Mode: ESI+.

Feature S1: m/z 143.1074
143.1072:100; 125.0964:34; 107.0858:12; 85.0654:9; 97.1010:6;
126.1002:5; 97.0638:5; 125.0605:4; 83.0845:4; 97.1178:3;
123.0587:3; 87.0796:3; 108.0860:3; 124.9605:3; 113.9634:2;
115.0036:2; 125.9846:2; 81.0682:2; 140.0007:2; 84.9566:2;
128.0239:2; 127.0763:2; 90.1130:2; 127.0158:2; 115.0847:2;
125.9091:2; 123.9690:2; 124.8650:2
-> Composition C8H15O2+; not identified further. A better scan would help confirm this. (p = 0.97). tR 0.9 min.
Ranked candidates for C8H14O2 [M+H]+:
- CCCC1CCCC(=O)O1 (0.08)
- 4,5,6-trimethyloxan-2-one, CC1CC(=O)OC(C)C1C (0.05)
- 4-(2-methylpropyl)oxolan-2-one, CC(C)CC1COC(=O)C1 (0.04)
- gamma-Octanolactone, CCCCC1CCC(=O)O1 (0.03)
- something else (0.80)
Peaks:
- 83.0845 = C6H11+ (loss of C2H4O2)
- 85.0654 = C5H9O+ (loss of C3H6O)
- 87.0796 = C5H11O+ (loss of C3H4O)
- 97.0638 = C6H9O+ (loss of C2H6O)
- 97.1010 = C7H13+ (loss of CH2O2)
- 107.0858 = C8H11+ (loss of 2 H2O)
- 125.0964 = C8H13O+ (loss of H2O)
- 127.0763 = C7H11O2+ (loss of CH4)
- 143.1072 = C8H15O2+ precursor

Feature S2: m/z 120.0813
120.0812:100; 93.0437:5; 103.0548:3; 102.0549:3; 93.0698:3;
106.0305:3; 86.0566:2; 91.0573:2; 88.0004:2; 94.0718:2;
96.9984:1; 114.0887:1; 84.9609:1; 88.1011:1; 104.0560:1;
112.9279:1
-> Composition C8H10N+; not identified further. A better scan would help confirm this. tR 0.8 min.

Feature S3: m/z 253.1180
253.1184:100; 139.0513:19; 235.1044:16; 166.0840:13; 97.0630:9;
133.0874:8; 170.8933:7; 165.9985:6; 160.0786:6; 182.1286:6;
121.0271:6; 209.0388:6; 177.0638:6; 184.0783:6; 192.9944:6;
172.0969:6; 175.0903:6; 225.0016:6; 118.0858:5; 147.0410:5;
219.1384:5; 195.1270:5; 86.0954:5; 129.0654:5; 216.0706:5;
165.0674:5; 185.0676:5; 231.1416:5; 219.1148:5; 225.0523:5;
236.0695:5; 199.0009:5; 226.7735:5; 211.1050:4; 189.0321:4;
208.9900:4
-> Fragments with one fitting formula: 118.0858 C5H12NO2+, 86.0954 C5H12N+. No confident formula. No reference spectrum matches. tR 0.9 min.

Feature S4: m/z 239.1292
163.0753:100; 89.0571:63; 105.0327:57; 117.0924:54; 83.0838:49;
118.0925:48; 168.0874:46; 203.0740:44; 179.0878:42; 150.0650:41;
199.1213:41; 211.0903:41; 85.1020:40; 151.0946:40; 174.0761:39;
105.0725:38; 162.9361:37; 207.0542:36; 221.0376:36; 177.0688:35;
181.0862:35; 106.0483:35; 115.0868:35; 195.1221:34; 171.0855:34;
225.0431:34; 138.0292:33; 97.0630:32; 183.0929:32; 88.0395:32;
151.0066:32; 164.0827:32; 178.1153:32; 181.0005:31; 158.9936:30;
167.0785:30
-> Composition C13H19O4+; not identified further. A better scan would help confirm this. Some main peaks are unassigned, so the spectrum may be mixed. tR 1.0 min.

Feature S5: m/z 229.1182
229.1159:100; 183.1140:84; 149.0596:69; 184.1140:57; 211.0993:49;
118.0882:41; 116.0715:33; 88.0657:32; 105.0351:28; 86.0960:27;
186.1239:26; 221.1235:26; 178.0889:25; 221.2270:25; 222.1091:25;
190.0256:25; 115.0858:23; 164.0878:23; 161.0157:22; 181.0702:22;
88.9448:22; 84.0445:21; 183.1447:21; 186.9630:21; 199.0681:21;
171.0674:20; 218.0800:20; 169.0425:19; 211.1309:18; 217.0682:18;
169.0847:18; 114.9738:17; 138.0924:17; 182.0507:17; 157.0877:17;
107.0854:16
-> Neutral losses: CH2O2 to 183.1140. Fragments with one fitting formula: 116.0715 C5H10NO2+, 115.0858 C5H11N2O+, 86.0960 C5H12N+, 84.0445 C4H6NO+. No confident formula. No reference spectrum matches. tR 1.0 min.

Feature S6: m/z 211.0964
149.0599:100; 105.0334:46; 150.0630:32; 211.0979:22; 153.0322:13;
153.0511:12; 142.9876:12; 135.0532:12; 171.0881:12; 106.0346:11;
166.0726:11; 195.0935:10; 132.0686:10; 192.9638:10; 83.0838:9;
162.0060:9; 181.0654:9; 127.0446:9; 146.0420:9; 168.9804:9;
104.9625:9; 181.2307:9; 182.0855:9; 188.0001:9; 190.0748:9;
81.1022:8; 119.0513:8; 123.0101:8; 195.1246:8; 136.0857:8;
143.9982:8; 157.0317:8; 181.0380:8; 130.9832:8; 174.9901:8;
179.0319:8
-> Ion formula probably C11H15O4+. (p = 0.81). tR 0.9 min.
Ranked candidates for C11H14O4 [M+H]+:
- 2-(2-Hydroxyethoxy)ethyl benzoate, O=C(OCCOCCO)c1ccccc1 (0.30)
- something else (0.70)
Peaks:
- 105.0334 = C7H5O+
- 149.0599 = C9H9O2+ (loss of C2H6O2)
- 211.0979 = C11H15O4+ precursor

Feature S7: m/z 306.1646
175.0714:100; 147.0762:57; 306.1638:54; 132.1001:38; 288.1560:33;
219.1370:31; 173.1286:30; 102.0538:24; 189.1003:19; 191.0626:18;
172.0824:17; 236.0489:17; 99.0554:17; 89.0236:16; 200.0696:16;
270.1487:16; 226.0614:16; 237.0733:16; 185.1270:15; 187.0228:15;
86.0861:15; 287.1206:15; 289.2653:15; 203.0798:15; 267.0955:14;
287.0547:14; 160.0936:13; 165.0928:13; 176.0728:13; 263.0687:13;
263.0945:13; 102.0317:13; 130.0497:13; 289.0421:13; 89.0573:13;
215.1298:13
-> Fragments with one fitting formula: 102.0538 C4H8NO2+, 99.0554 C4H7N2O+, 89.0236 C3H5O3+. No confident formula. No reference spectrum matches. tR 0.9 min.

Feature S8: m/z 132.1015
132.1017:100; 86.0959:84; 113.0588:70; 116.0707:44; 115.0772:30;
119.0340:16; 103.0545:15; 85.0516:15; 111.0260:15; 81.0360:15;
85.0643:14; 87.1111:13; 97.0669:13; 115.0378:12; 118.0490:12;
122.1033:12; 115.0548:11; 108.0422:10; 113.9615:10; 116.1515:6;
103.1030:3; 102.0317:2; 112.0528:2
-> Likely formula C6H13NO2 ([M+H]+, ion C6H14NO2+). tR 0.8 min.

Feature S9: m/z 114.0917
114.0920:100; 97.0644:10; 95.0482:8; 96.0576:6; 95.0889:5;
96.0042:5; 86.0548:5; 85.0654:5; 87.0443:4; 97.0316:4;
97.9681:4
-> Ion formula probably C6H12NO+. tR 1.1 min.

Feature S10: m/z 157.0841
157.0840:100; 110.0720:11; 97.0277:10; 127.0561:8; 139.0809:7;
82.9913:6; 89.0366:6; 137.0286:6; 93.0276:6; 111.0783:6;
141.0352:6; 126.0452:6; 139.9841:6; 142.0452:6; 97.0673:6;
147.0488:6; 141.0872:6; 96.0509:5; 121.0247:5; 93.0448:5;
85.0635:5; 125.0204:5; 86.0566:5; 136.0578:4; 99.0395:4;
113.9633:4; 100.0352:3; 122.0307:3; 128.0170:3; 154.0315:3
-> Ion formula probably C6H14NaO3+. Another ion of the same compound would help confirm this. tR 0.8 min.

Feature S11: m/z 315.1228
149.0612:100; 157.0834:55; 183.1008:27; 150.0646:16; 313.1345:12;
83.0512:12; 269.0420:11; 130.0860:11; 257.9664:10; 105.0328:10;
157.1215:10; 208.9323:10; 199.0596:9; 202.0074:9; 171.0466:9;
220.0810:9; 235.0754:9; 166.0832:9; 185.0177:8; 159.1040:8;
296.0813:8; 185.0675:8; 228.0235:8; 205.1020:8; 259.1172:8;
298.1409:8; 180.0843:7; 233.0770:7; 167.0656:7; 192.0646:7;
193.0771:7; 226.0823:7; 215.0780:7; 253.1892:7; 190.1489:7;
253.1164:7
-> Ion formula probably C18H19O5+. A better scan would help confirm this. (p = 0.61). tR 1.0 min.
Ranked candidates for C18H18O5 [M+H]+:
- Diethylene glycol dibenzoate, O=C(OCCOCCOC(=O)c1ccccc1)c1ccccc1 (0.26)
- something else (0.74)
Peaks:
- 105.0328 = C7H5O+
- 149.0612 = C9H9O2+
- 183.1008 = C10H15O3+
- 199.0596 = C9H11O5+
- 205.1020 = C16H13+
- 235.0754 = C16H11O2+ (loss of C2H8O3)

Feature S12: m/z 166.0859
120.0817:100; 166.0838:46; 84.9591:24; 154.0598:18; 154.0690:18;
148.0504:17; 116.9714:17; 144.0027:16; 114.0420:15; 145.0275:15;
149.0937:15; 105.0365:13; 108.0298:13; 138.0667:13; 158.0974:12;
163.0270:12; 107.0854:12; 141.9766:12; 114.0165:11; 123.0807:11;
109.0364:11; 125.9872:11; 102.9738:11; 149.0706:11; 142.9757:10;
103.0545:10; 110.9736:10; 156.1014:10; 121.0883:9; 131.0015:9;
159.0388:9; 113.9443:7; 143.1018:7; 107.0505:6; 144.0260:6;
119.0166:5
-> Likely formula C9H11NO2 ([M+H]+, ion C9H12NO2+). Some main peaks are unassigned, so the spectrum may be mixed. tR 1.1 min.

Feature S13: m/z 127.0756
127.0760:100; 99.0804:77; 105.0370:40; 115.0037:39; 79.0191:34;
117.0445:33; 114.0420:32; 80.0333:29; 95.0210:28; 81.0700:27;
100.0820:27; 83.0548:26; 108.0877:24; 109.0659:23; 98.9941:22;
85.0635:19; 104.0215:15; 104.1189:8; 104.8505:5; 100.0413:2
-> Ion formula probably C7H11O2+. tR 1.0 min.

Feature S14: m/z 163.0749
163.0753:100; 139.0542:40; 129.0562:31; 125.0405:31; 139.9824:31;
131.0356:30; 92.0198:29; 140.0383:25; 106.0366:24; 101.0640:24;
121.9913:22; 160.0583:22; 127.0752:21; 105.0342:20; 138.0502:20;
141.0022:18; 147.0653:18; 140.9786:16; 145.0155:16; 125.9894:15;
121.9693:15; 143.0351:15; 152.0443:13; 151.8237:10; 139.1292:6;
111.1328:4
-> Ion formula probably C10H11O2+. A better scan would help confirm this. Some main peaks are unassigned, so the spectrum may be mixed. tR 1.0 min.

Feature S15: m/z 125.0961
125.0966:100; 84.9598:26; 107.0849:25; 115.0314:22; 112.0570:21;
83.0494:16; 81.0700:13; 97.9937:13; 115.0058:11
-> Ion formula probably C8H13O+. tR 1.1 min.

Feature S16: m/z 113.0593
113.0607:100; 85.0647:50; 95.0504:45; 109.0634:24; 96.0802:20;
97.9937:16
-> Likely formula C6H8O2 ([M+H]+, ion C6H9O2+). (p = 0.83). tR 1.0 min.
Ranked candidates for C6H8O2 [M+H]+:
- 1,3-Cyclohexanedione, O=C1CCCC(=O)C1 (0.09)
- 4-oxohex-2-enal, CCC(=O)C=CC=O (0.04)
- 2-methylpent-2-enedial, CC(C=O)=CCC=O (0.04)
- hex-2-enedial, O=CC=CCCC=O (0.04)
- 2,5-Dimethylfuran-3(2H)-one, CC1=CC(=O)C(C)O1 (0.03)
- something else (0.76)
Peaks:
- 85.0647 = C5H9O+ (loss of CO)
- 95.0504 = C6H7O+ (loss of H2O)
- 113.0607 = C6H9O2+ precursor

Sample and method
Species: Homo sapiens
Mass spectrometer: maXis (Bruker Daltonics maXis series)
Preparation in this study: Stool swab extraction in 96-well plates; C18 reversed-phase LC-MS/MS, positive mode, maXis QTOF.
Material: human stool
Study: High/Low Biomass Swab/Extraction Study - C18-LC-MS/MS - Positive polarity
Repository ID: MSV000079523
